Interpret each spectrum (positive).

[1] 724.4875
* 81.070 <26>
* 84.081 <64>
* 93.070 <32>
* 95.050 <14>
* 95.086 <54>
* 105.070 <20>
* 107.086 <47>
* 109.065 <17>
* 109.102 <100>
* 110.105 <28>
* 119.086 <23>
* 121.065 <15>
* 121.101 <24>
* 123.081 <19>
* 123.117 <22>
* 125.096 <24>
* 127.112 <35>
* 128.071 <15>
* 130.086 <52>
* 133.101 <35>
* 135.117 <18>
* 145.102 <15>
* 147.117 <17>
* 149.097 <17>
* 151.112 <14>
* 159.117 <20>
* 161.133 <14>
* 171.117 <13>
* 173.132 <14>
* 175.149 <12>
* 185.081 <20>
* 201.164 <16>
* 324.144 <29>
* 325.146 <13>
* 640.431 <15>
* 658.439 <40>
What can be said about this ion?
Best ion formula, uncertain: C38H72NNaO8P+. Retention 11.9 min.
Peak formulas, by exact mass: 81.070 C6H9+; 84.081 C5H10N+; 93.070 C7H9+; 95.050 C6H7O+; 95.086 C7H11+; 105.070 C8H9+; 107.086 C8H11+; 109.065 C7H9O+; 109.102 C8H13+; 119.086 C9H11+; 121.065 C8H9O+; 121.101 C9H13+; 123.081 C8H11O+; 123.117 C9H15+; 125.096 C8H13O+; 127.112 C8H15O+; 128.071 C6H10NO2+; 130.086 C6H12NO2+; 133.101 C10H13+; 135.117 C10H15+; 145.102 C11H13+; 147.117 C11H15+; 149.097 C10H13O+; 151.112 C10H15O+; 159.117 C12H15+; 161.133 C12H17+; 171.117 C13H15+; 173.132 C13H17+; 175.149 C13H19+; 185.081 C9H13O4+; 201.164 C15H21+; 640.431 C33H64NNaO7P+

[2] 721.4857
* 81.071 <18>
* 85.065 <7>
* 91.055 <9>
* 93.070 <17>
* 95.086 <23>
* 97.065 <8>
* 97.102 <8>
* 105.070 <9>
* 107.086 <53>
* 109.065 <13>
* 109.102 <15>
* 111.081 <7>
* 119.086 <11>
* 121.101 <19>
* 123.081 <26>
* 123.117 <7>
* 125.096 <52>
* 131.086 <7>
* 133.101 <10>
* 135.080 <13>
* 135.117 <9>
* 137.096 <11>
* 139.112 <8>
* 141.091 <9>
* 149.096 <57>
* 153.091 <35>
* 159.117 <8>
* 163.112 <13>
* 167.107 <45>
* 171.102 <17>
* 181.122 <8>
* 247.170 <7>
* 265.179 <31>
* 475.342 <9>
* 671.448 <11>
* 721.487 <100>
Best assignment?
Likely formula C41H70O11 ([M+H-H2O]+, ion C41H69O10+). Confidence 0.83. Retention 11.9 min.
Peak formulas, by exact mass: 81.071 C6H9+; 85.065 C5H9O+; 91.055 C7H7+; 93.070 C7H9+; 95.086 C7H11+; 97.065 C6H9O+; 97.102 C7H13+; 105.070 C8H9+; 107.086 C8H11+; 109.065 C7H9O+; 109.102 C8H13+; 111.081 C7H11O+; 119.086 C9H11+; 121.101 C9H13+; 123.081 C8H11O+; 123.117 C9H15+; 125.096 C8H13O+; 131.086 C10H11+; 133.101 C10H13+; 135.080 C9H11O+; 135.117 C10H15+; 137.096 C9H13O+; 139.112 C9H15O+; 141.091 C8H13O2+; 149.096 C10H13O+; 153.091 C9H13O2+; 159.117 C12H15+; 163.112 C11H15O+; 167.107 C10H15O2+; 171.102 C9H15O3+; 181.122 C11H17O2+; 247.170 C16H23O2+; 475.342 C29H47O5+; 721.487 precursor
Ranked candidates for C41H70O11 [M+H-H2O]+: COC1CC(CC2CCC(C)C(C(C)C(=O)O)O2)OC2(OC(C)(C3CCC(C)(C4OC(C5OC(CO)(OC)C(C)CC5C)CC4C)O3)CC2C)C1C: 8%; COCC1(O)OC(C2CC(C)C(C3(C)CCC(C4(C)CC(C)C5(OC(CC6CCC(C)C(C(C)C(=O)O)O6)CC(OC)C5C)O4)O3)O2)C(C)CC1C: 4%; COC(=O)C(C)C1OC(CC2CC(OC)C(C)C3(O2)OC(C)(C2CCC(C)(C4OC(C5OC(O)(CO)C(C)CC5C)CC4C)O2)CC3C)CCC1C (in silico): 3%; something else: 85%

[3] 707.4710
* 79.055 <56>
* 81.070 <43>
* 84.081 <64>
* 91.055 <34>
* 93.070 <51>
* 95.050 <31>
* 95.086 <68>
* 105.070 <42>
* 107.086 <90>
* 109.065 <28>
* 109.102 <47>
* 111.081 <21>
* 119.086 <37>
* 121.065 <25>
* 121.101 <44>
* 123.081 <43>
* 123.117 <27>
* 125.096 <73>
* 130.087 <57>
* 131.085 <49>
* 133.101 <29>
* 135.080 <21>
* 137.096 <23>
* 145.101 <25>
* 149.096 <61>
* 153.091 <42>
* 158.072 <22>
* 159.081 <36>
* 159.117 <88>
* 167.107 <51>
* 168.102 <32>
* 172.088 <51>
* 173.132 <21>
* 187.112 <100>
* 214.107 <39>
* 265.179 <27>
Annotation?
By mass alone: 159.117 C12H15+, 149.096 C10H13O+, 145.101 C11H13+, 137.096 C9H13O+, 135.080 C9H11O+, 133.101 C10H13+, 131.085 C10H11+, 130.087 C6H12NO2+, 125.096 C8H13O+, 123.117 C9H15+, 123.081 C8H11O+, 121.101 C9H13+, 121.065 C8H9O+, 119.086 C9H11+, 111.081 C7H11O+, 109.102 C8H13+, 109.065 C7H9O+, 107.086 C8H11+, 105.070 C8H9+, 95.086 C7H11+, 95.050 C6H7O+, 93.070 C7H9+, 91.055 C7H7+, 84.081 C5H10N+, 81.070 C6H9+, 79.055 C6H7+. Possible markers: 91.055 (benzyl or tropylium), 84.081 (lysine or pipecolate immonium). Retention 11.8 min.

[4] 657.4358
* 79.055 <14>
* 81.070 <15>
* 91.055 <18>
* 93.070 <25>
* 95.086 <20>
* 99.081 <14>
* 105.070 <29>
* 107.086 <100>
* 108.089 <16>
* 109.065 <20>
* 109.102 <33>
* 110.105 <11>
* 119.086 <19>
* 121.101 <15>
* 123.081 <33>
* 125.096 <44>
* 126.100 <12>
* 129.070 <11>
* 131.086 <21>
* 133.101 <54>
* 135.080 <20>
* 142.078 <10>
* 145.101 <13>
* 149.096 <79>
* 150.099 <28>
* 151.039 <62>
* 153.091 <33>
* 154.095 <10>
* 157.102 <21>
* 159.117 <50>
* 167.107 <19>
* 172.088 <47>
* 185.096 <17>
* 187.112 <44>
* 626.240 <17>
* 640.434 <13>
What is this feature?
Likely formula C39H60O8 ([M+H]+, ion C39H61O8+). Confidence 0.76. Retention 11.9 min.
Peak formulas, by exact mass: 79.055 C6H7+; 81.070 C6H9+; 91.055 C7H7+; 93.070 C7H9+; 95.086 C7H11+; 99.081 C6H11O+; 105.070 C8H9+; 107.086 C8H11+; 109.065 C7H9O+; 109.102 C8H13+; 119.086 C9H11+; 121.101 C9H13+; 123.081 C8H11O+; 125.096 C8H13O+; 129.070 C10H9+; 131.086 C10H11+; 133.101 C10H13+; 135.080 C9H11O+; 145.101 C11H13+; 149.096 C10H13O+; 151.039 C8H7O3+; 153.091 C9H13O2+; 157.102 C12H13+; 159.117 C12H15+; 167.107 C10H15O2+; 172.088 C12H12O+•; 185.096 C13H13O+; 187.112 C13H15O+; 640.434 C39H60O7+•
Ranked candidates for C39H60O8 [M+H]+: C=CC=CCCC1OC2CCC3(C)OC4C(O)CC5(C)OC(CCC=C(C)C(C)=CC=O)C(C)CC5OC4CC3OC2CCC1(C)O: 16%; C=CC=CCCC1CC(C)(O)CC2OC3CC4OC5CC(C)C(CCC=C(C)C(C)=CC=O)OC5(C)CC(O)C4OC3(C)CCC2O1: 10%; something else: 74%

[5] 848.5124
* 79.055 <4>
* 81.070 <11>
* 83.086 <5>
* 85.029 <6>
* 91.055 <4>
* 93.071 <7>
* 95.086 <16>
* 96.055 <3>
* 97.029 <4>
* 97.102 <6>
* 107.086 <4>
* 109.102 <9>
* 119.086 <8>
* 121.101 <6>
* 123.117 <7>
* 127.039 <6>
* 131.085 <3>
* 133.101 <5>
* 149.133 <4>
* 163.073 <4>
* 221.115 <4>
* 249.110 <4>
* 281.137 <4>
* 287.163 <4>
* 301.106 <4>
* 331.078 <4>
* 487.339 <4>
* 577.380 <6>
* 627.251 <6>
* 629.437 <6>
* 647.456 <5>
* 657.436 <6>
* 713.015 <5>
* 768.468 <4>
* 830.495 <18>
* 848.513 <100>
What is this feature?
By mass alone: 149.133 C11H17+, 133.101 C10H13+, 131.085 C10H11+, 127.039 C6H7O3+, 123.117 C9H15+, 121.101 C9H13+, 119.086 C9H11+, 109.102 C8H13+, 107.086 C8H11+, 97.102 C7H13+, 97.029 C5H5O2+, 95.086 C7H11+, 93.071 C7H9+, 91.055 C7H7+, 85.029 C4H5O2+, 83.086 C6H11+, 81.070 C6H9+, 79.055 C6H7+. Possible markers: 91.055 (benzyl or tropylium). Retention 11.9 min.

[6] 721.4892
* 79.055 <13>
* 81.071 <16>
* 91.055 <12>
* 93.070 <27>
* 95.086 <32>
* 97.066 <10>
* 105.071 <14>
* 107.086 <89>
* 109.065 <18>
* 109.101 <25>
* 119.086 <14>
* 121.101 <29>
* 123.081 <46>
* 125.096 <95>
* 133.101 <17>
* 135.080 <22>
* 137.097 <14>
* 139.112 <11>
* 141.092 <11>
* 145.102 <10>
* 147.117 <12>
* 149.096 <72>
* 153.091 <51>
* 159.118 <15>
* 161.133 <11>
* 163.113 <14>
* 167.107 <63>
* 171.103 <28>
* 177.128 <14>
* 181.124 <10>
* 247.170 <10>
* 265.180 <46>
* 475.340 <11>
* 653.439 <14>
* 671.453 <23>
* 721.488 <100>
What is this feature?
Likely formula C41H70O11 ([M+H-H2O]+, ion C41H69O10+). Confidence 0.83. Retention 11.9 min.
Peak formulas, by exact mass: 79.055 C6H7+; 81.071 C6H9+; 91.055 C7H7+; 93.070 C7H9+; 95.086 C7H11+; 97.066 C6H9O+; 105.071 C8H9+; 107.086 C8H11+; 109.065 C7H9O+; 109.101 C8H13+; 119.086 C9H11+; 121.101 C9H13+; 123.081 C8H11O+; 125.096 C8H13O+; 133.101 C10H13+; 135.080 C9H11O+; 137.097 C9H13O+; 139.112 C9H15O+; 141.092 C8H13O2+; 145.102 C11H13+; 147.117 C11H15+; 149.096 C10H13O+; 153.091 C9H13O2+; 159.118 C12H15+; 161.133 C12H17+; 163.113 C11H15O+; 167.107 C10H15O2+; 171.103 C9H15O3+; 177.128 C12H17O+; 181.124 C11H17O2+; 247.170 C16H23O2+; 265.180 C16H25O3+; 671.453 C40H63O8+; 721.488 precursor
Ranked candidates for C41H70O11 [M+H-H2O]+: COC1CC(CC2CCC(C)C(C(C)C(=O)O)O2)OC2(OC(C)(C3CCC(C)(C4OC(C5OC(CO)(OC)C(C)CC5C)CC4C)O3)CC2C)C1C: 8%; COCC1(O)OC(C2CC(C)C(C3(C)CCC(C4(C)CC(C)C5(OC(CC6CCC(C)C(C(C)C(=O)O)O6)CC(OC)C5C)O4)O3)O2)C(C)CC1C: 4%; COC(=O)C(C)C1OC(CC2CC(OC)C(C)C3(O2)OC(C)(C2CCC(C)(C4OC(C5OC(O)(CO)C(C)CC5C)CC4C)O2)CC3C)CCC1C (in silico): 3%; something else: 85%

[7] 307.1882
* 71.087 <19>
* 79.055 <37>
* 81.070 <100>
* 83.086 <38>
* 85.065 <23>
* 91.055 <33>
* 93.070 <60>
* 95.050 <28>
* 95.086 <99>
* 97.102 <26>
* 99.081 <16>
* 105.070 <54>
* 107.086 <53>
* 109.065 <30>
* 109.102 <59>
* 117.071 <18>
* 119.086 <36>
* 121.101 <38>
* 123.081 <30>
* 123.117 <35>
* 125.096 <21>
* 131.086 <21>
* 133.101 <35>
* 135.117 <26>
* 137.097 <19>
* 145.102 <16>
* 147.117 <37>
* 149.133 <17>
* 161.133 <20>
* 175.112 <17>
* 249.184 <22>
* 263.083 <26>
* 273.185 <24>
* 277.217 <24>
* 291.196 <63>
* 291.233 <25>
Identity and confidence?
Likely formula C16H28O4 ([M+Na]+, ion C16H28NaO4+). This scan alone may not settle the call. Confidence 0.72. Retention 11.9 min.
Peak formulas, by exact mass: 71.087 C5H11+; 79.055 C6H7+; 81.070 C6H9+; 83.086 C6H11+; 85.065 C5H9O+; 91.055 C7H7+; 93.070 C7H9+; 95.050 C6H7O+; 95.086 C7H11+; 97.102 C7H13+; 99.081 C6H11O+; 105.070 C8H9+; 107.086 C8H11+; 109.065 C7H9O+; 109.102 C8H13+; 117.071 C9H9+; 119.086 C9H11+; 121.101 C9H13+; 123.081 C8H11O+; 123.117 C9H15+; 125.096 C8H13O+; 131.086 C10H11+; 133.101 C10H13+; 135.117 C10H15+; 137.097 C9H13O+; 145.102 C11H13+; 147.117 C11H15+; 149.133 C11H17+; 161.133 C12H17+; 249.184 C14H26NaO2+

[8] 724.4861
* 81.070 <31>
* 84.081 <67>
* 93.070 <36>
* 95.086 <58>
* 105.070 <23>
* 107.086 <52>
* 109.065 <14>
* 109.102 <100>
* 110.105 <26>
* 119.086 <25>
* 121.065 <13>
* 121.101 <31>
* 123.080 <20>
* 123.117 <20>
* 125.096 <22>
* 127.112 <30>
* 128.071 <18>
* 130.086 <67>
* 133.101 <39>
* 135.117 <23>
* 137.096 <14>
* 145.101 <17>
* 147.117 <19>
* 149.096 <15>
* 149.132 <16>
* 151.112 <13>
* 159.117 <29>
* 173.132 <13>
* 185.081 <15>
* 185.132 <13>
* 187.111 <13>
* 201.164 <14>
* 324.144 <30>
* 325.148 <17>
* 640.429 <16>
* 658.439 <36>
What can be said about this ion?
By mass alone: 173.132 C13H17+, 159.117 C12H15+, 151.112 C10H15O+, 149.132 C11H17+, 149.096 C10H13O+, 147.117 C11H15+, 145.101 C11H13+, 137.096 C9H13O+, 135.117 C10H15+, 133.101 C10H13+, 130.086 C6H12NO2+, 128.071 C6H10NO2+, 127.112 C8H15O+, 125.096 C8H13O+, 123.117 C9H15+, 123.080 C8H11O+, 121.101 C9H13+, 121.065 C8H9O+, 119.086 C9H11+, 109.102 C8H13+, 109.065 C7H9O+, 107.086 C8H11+, 105.070 C8H9+, 95.086 C7H11+, 93.070 C7H9+, 84.081 C5H10N+, 81.070 C6H9+. Possible markers: 84.081 (lysine or pipecolate immonium). Retention 11.9 min.

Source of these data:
Instrument: Q Exactive
Study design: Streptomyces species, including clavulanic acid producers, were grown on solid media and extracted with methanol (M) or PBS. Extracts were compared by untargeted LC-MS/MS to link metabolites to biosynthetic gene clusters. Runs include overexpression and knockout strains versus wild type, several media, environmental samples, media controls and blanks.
Run type: medium control
Extract: methanol
Medium: YMS
Dataset: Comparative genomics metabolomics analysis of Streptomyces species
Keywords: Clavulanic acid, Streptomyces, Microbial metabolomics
